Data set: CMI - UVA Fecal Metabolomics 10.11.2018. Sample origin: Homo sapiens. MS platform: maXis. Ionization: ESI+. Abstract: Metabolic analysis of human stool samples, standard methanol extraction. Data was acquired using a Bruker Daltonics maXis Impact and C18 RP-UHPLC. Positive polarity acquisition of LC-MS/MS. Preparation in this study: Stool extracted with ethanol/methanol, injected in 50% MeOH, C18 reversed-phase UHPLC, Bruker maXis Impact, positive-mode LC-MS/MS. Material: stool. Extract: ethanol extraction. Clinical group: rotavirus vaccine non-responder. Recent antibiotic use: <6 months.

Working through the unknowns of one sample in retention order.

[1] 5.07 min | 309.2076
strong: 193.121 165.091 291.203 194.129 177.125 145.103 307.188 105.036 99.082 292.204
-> Composition C18H29O4+; not identified further. This scan alone may not settle the call.

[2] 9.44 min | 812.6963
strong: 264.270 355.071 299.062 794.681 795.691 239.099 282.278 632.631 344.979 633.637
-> Likely siloxane background ion. Confidence 0.95.

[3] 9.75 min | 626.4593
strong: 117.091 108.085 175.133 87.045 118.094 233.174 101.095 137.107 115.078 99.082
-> Low-mass fragments fit 137.107 C8H13N2+, 99.082 C6H11O+, 87.045 C4H7O2+. Formula: undetermined. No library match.

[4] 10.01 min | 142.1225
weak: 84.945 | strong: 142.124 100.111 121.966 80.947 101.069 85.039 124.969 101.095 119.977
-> Best ion formula, uncertain: C8H16NO+.
